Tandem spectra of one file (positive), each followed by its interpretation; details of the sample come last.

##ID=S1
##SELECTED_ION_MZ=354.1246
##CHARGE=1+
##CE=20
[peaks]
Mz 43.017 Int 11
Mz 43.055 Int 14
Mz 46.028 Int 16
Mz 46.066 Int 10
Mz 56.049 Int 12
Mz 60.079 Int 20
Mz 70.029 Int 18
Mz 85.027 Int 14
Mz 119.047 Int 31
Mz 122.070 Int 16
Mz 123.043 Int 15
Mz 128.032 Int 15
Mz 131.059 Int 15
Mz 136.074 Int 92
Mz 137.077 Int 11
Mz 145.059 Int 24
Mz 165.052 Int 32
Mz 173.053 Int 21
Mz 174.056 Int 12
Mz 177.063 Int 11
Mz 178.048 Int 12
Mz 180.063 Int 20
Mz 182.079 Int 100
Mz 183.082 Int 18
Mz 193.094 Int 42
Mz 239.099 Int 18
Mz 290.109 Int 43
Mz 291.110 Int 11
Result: Likely formula C15H19N3O7 ([M+H]+, ion C15H20N3O7+). A better scan would help confirm this. Confidence 0.85. tR 317 s.
Chance of each structure for C15H19N3O7 [M+H]+: Asp-Gly-Tyr, NC(CC(=O)O)C(=O)NCC(=O)NC(Cc1ccc(O)cc1)C(=O)O, p=0.47; Gly-Asp-Tyr, NCC(=O)NC(CC(=O)O)C(=O)NC(Cc1ccc(O)cc1)C(=O)O, p=0.03; none of these, p=0.50
Fragment ions: 43.017 = C2H3O+; 43.055 = C3H7+; 46.028 = CH4NO+; 46.066 = C2H8N+; 56.049 = C3H6N+; 60.079 = C3H10N+; 70.029 = C3H4NO+; 85.027 = C4H5O2+; 122.070 = C6H8N3+; 123.043 = C7H7O2+; 128.032 = C5H6NO3+; 131.059 = C8H7N2+; 136.074 = C8H10NO+; 145.059 = C5H9N2O3+; 173.053 = C6H9N2O4+ loss of C9H11NO3; 174.056 = C10H8NO2+ loss of C5H12N2O5; 177.063 = C9H9N2O2+ loss of C6H11NO5; 178.048 = C9H8NO3+ loss of C6H12N2O4; 182.079 = C9H12NO3+ loss of C6H8N2O4

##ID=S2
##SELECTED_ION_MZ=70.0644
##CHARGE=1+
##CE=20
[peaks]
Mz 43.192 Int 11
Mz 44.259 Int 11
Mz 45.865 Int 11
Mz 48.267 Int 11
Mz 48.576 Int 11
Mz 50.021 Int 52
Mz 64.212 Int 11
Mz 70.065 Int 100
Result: The ion is C4H8N+. A better scan would help confirm this. Some main peaks are unassigned, so the spectrum may be mixed. tR 317 s.

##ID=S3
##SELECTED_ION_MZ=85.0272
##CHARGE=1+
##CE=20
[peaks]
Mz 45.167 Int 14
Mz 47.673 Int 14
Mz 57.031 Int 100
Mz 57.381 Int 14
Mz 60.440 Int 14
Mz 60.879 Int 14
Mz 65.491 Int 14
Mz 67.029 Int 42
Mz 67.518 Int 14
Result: The ion is C4H5O2+. A better scan would help confirm this. Some main peaks are unassigned, so the spectrum may be mixed. tR 317 s.

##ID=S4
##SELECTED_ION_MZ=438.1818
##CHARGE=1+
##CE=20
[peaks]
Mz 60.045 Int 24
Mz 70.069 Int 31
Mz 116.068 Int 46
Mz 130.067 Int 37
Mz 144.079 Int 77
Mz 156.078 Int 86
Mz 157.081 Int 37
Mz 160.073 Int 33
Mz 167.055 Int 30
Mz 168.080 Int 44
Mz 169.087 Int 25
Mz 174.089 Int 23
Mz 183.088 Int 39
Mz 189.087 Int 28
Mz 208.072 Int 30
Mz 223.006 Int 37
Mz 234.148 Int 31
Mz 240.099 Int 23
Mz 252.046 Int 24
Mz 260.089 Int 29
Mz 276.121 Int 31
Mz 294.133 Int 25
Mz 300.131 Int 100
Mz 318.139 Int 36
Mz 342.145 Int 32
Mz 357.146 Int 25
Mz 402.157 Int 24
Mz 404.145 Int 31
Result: By mass alone: 116.068 C5H10NO2+, 60.045 C2H6NO+. Formula: undetermined. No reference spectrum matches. tR 317 s.

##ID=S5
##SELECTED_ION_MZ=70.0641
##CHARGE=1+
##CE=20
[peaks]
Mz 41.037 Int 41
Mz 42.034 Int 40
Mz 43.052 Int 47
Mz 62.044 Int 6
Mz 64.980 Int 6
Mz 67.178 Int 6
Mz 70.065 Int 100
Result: The ion is C4H8N+. Possibly formed in the source. Confidence 0.98. tR 317 s.
Fragment ions: 41.037 = C3H5+ loss of CH3N; 42.034 = C2H4N+ loss of C2H4; 70.065 = precursor

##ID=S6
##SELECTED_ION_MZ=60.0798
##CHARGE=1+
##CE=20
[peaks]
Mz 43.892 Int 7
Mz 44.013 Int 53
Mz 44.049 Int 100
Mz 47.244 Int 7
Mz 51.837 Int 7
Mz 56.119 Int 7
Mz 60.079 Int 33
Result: The ion is C3H10N+. Possibly formed in the source. Confidence 0.98. tR 318 s.
Fragment ions: 44.049 = C2H6N+ loss of CH4; 60.079 = precursor

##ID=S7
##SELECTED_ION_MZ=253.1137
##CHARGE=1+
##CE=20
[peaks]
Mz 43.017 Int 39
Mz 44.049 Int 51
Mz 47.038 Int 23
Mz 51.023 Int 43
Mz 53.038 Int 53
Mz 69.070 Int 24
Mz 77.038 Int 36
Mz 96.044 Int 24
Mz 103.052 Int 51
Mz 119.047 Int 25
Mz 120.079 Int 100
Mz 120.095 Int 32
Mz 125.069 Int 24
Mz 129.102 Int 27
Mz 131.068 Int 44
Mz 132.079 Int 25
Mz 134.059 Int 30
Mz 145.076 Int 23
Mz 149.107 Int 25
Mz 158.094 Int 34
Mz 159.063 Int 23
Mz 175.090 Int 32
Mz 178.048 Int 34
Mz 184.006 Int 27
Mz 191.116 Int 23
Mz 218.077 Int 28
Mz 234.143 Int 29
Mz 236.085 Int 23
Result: Tentative composition C10H18N2NaO4+. Another ion of the same compound would help confirm this. Confidence 0.73. tR 318 s.
Fragment ions: 43.017 = C2H3O+; 44.049 = C2H6N+; 51.023 = C4H3+; 53.038 = C4H5+; 69.070 = C5H9+ loss of C5H9N2NaO4; 77.038 = C6H5+ loss of C4H13N2NaO4; 96.044 = C5H6NO+ loss of C5H12NNaO3; 129.102 = C6H13N2O+ loss of C4H5NaO3; 131.068 = C6H11O3+ loss of C4H7N2NaO; 134.059 = C8H8NO+ loss of C2H10NNaO3; 145.076 = C9H9N2+ loss of CH9NaO4; 149.107 = C9H13N2+ loss of CH5NaO4; 158.094 = C9H13NNa+ loss of CH5NO4; 178.048 = C7H9NNaO3+ loss of C3H9NO; 191.116 = C9H16N2NaO+ loss of CH2O3; 236.085 = C10H15NNaO4+ loss of NH3

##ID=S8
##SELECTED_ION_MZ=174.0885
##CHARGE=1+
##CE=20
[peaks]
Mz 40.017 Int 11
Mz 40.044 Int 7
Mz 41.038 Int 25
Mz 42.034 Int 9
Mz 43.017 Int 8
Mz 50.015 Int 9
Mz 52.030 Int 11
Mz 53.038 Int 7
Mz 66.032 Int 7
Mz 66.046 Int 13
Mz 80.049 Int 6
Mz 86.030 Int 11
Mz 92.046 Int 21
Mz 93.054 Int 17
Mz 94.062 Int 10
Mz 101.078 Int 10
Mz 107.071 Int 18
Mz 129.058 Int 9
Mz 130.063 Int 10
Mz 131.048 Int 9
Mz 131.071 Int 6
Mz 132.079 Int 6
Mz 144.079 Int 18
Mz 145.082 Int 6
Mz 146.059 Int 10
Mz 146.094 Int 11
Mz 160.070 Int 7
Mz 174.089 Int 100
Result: Tentative composition C11H12NO+. This spectrum alone may not be enough to confirm it. Confidence 0.69. tR 317 s.
Fragment ions: 40.017 = C2H2N+ loss of C9H10O; 41.038 = C3H5+ loss of C8H7NO; 42.034 = C2H4N+ loss of C9H8O; 43.017 = C2H3O+ loss of C9H9N; 53.038 = C4H5+ loss of C7H7NO; 66.032 = C4H4N+ loss of C7H8O; 80.049 = C5H6N+ loss of C6H6O; 130.063 = C9H8N+ loss of C2H4O; 131.048 = C9H7O+ loss of C2H5N; 132.079 = C9H10N+ loss of C2H2O; 144.079 = C10H10N+ loss of CH2O; 146.059 = C9H8NO+ loss of C2H4; 174.089 = precursor

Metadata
Organism or sample type: Homo sapiens
Instrument: Bruker TIMS tof MS
Study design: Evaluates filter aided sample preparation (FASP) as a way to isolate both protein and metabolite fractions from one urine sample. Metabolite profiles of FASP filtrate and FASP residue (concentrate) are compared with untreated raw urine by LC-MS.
Extract: untreated raw urine
Material: urine
Run details: sample source: Urine; chromatography: Reversed phase; Bruker Intensity Solo 1.8 C18-2 (2.1 × 100 mm 1.8 μm 90 Å); factor: Metabolite peak Area
Title: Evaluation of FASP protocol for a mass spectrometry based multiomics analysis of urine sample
